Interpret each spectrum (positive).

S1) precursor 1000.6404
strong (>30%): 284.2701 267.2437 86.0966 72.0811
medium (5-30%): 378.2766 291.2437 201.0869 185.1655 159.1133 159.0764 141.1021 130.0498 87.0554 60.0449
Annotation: Small ions: 159.1133 C7H15N2O2+, 159.0764 C6H11N2O3+, 141.1021 C7H13N2O+, 130.0498 C5H8NO3+, 87.0554 C3H7N2O+, 86.0966 C5H12N+, 72.0811 C4H10N+, 60.0449 C2H6NO+. No formula scored well. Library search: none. Eluted at 477 s.

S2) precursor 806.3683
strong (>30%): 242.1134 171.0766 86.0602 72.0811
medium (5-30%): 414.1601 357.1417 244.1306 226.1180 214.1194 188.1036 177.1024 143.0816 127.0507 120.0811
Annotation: Small ions: 171.0766 C7H11N2O3+, 143.0816 C6H11N2O2+, 127.0507 C5H7N2O2+, 120.0811 C8H10N+, 86.0602 C4H8NO+, 72.0811 C4H10N+. No formula scored well. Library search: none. Eluted at 249 s.

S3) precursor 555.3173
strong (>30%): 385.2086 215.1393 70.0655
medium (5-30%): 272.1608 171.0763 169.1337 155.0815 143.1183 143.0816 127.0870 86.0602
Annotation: Small ions: 171.0763 C7H11N2O3+, 169.1337 C9H17N2O+, 155.0815 C7H11N2O2+, 143.1183 C7H15N2O+, 143.0816 C6H11N2O2+, 127.0870 C6H11N2O+, 86.0602 C4H8NO+, 70.0655 C4H8N+. Ranked ion formulas (unconfirmed): C30H43N4O6+ (score 0.25, explains 87%). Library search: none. Eluted at 218 s.

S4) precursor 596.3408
strong (>30%): 169.1337 [C9H17N2O+] 155.0813 [C7H11N2O2+] 70.0655 [C4H8N+]
medium (5-30%): 440.2515 [C20H34N5O6+] 410.2449 [C24H32N3O3+] 382.2452 353.2193 [C17H29N4O4+] 325.2244 [C16H29N4O3+] 254.1507 [C12H20N3O3+] 244.1289 [C10H18N3O4+] 226.1543 [C11H20N3O2+] 187.1075 [C8H15N2O3+] 127.0868 [C6H11N2O+] 72.0812 [C4H10N+]
Annotation: Ion C27H46N7O8+, likely [M+H]+ of C27H45N7O8; structure open. Class: Polypeptides. (p = 0.85). Eluted at 195 s.
Ranked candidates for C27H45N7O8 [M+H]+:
CC(C)CC(NC(=O)C1CCCN1C(=O)CN)C(=O)NCC(=O)N1CCCC1C(=O)NC(C(=O)NCC(=O)O)C(C)C (in silico) (10%)
other (90%)

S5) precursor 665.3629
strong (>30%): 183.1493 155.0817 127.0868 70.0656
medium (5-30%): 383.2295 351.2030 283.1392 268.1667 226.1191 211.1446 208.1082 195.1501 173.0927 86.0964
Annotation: Small ions: 173.0927 C7H13N2O3+, 155.0817 C7H11N2O2+, 127.0868 C6H11N2O+, 86.0964 C5H12N+, 70.0656 C4H8N+. No formula scored well. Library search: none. Eluted at 230 s.

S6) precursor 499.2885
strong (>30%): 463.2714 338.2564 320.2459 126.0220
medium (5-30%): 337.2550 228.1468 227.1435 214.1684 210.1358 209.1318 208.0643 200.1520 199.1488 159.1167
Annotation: Small ions: 159.1167 C12H15+. No formula scored well. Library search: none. Eluted at 566 s.

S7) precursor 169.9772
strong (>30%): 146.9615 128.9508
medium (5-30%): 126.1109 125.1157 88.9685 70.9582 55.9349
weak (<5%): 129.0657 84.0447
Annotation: Reads as inorganic or metal-containing ion. (p = 0.80). Eluted at 542 s.

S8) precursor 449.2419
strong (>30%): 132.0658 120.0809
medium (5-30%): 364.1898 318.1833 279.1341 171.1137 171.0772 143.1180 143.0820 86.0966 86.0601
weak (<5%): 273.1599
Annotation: Small ions: 143.1180 C7H15N2O+, 143.0820 C6H11N2O2+, 132.0658 C5H10NO3+, 120.0809 C8H10N+, 86.0966 C5H12N+, 86.0601 C4H8NO+. No formula scored well. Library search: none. Eluted at 242 s.

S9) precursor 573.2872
strong (>30%): 417.1989 [C17H29N4O8+] 286.1033 [C11H16N3O6+] 171.0761 [C7H11N2O3+] 143.0819 [C6H11N2O2+] 86.0602 [C4H8NO+]
medium (5-30%): 304.1151 [C11H18N3O7+] 247.1293 [C10H19N2O5+] 214.1180 [C9H16N3O3+] 201.1234 [C9H17N2O3+] 132.9037 132.1018 [C6H14NO2+] 129.1025 [C6H13N2O+] 86.0968 [C5H12N+] 68.0499 [C4H6N+]
Annotation: Ion C24H41N6O10+, likely [M+H]+ of C24H40N6O10; structure open. (p = 0.74). Eluted at 196 s.

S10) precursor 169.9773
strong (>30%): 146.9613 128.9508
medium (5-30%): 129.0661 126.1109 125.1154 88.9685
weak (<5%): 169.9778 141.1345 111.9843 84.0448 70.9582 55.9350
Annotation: Reads as inorganic or metal-containing ion. (p = 0.80). Eluted at 602 s.

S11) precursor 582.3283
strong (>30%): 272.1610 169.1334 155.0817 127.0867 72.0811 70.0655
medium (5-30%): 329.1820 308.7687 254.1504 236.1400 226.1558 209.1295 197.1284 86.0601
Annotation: Small ions: 169.1334 C9H17N2O+, 155.0817 C7H11N2O2+, 127.0867 C6H11N2O+, 86.0601 C4H8NO+, 72.0811 C4H10N+, 70.0655 C4H8N+. Ranked ion formulas (unconfirmed): C31H44N5O6+ (score 0.16, explains 83%). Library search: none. Eluted at 187 s.

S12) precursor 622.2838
strong (>30%): 187.1075 [C8H15N2O3+] 70.0655 [C4H8N+]
medium (5-30%): 379.1616 [C17H23N4O6+] 357.1759 [C14H29O10+] 339.8247 333.1572 165.1028 [C9H13N2O+]
weak (<5%): 226.0899 185.2256 [C13H29+] 127.9775 125.1584 77.0720 [C2H9N2O+] 66.9887
Annotation: Ion C27H40N7O10+, likely [M+H]+ of C27H39N7O10; structure open. Class: Polypeptides. (p = 0.88). Eluted at 177 s.
Ranked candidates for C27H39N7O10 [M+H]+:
CC(NC(=O)C1CCCN1C(=O)CNC(=O)C1CC(O)CN1C(=O)C1CCCN1C(=O)CNC(=O)C1CCC(=O)N1)C(=O)O (in silico) (18%)
other (82%)

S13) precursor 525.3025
strong (>30%): 272.1600 [C12H22N3O4+] 215.1393 [C10H19N2O3+] 155.0816 [C7H11N2O2+] 127.0867 [C6H11N2O+] 70.0655 [C4H8N+]
medium (5-30%): 525.3018 [C24H41N6O7+ (precursor)] 459.7404 311.1719 [C14H23N4O4+] 254.1500 [C12H20N3O3+] 226.1555 [C11H20N3O2+] 225.2416 169.1338 [C9H17N2O+] 84.0809 [C5H10N+] 72.0811 [C4H10N+]
Annotation: Best ion formula, uncertain: C24H41N6O7+. (p = 0.72). Eluted at 201 s.

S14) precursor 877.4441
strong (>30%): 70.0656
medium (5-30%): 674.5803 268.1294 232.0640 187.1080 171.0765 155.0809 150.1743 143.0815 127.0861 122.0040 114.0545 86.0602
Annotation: Small ions: 171.0765 C7H11N2O3+, 143.0815 C6H11N2O2+, 86.0602 C4H8NO+, 70.0656 C4H8N+. No formula scored well. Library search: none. Eluted at 196 s.

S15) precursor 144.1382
strong (>30%): 144.1385 [C8H18NO+ (precursor)]
medium (5-30%): 115.1186 101.1154 100.1121 [C6H14N+] 98.0965 [C6H12N+] 98.0601 79.0181 72.0811 [C4H10N+]
weak (<5%): 86.0967 [C5H12N+] 80.0160 74.0967 [C4H12N+] 70.0129 58.0657 [C3H8N+] 56.9653
Annotation: Ion C8H18NO+, likely [M+H]+ of C8H17NO; structure open. (p = 0.87). Eluted at 651 s.
Ranked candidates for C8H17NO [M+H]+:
3-(diethylamino)butan-2-one, CCN(CC)C(C)C(C)=O (26%)
other (74%)

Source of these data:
Sample origin: Paenibacillus peoriae
Acquired on: Q Exactive
Preparation in this study: Cultures in spent coffee grounds extracted with methanol-water; reverse-phase C18 LC-MS/MS on a Q Exactive in positive ion mode.
Study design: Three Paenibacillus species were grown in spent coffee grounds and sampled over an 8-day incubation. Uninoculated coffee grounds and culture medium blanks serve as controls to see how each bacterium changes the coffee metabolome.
Treatment: inoculated with Paenibacillus
Time: 8 days
Extract: methanol-water 4:1
Method: C18 positive mode Q Exactive
Material: spent coffee grounds
Data set: Paenibacillus in spent coffee grounds
Accession: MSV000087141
